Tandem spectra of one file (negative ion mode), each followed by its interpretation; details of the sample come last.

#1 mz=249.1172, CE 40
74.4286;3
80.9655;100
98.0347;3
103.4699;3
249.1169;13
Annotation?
Tentative composition C11H21O4S-. A better scan would help confirm this. Observed at 12.1 min.
Peak assignments: m/z 249.1169 precursor; m/z 80.9655 HO3S-

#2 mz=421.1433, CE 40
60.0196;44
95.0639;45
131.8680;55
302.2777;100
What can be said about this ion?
Tentative composition C22H26ClO6-. This ion alone may not settle the call. Some main peaks are unassigned, so the spectrum may be mixed. Observed at 12.1 min.

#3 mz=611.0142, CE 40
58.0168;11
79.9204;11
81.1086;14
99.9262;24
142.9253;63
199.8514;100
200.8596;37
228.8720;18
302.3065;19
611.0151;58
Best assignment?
Likely inorganic or metal-containing ion. Observed at 12.1 min.

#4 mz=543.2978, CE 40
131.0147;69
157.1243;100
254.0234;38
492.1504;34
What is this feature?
Tentative composition C31H43O8-. Observed at 12.1 min.
Peak assignments: m/z 157.1243 C9H17O2-
Ranked candidates for C31H44O8 [M-H]-: 0.10 Meproscillarin, COC1C(C)OC(OC2C=C3CCC4C(CCC5(C)C(c6ccc(=O)oc6)CCC45O)C3(C)CC2)C(O)C1O; 0.90 other

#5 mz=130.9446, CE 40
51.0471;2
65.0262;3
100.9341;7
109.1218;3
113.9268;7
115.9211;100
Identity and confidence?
Likely inorganic or metal-containing ion. Observed at 12.1 min.

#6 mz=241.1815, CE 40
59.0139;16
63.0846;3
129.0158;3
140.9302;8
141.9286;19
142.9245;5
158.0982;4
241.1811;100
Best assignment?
Ion formula C14H25O3-; adduct and structure open. A better scan would help confirm this. Observed at 12.1 min.

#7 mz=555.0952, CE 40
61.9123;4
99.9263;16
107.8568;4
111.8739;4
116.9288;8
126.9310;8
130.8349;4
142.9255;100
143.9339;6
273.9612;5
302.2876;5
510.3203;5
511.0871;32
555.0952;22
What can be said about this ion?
Likely inorganic or metal-containing ion. Observed at 12.1 min.

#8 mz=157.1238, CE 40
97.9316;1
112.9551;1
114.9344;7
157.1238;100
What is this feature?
Ion C9H17O2-, likely [M-H]- of C9H18O2; structure open. Observed at 12.1 min.

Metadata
Organism: Mus musculus
Acquired on: Thermo Q Exactive HF hybrid Orbitrap
This injection: genotype: wild type; material: anterior cingulate cortex; strain: FVB129 (wild-type control for FMR1); treatment: WT; sample source: Anterior Cingulate Cortex; chromatography: Reversed phase; Thermo Hypersil GOLD aQ (100 x 2.1mm,1.9um)
Data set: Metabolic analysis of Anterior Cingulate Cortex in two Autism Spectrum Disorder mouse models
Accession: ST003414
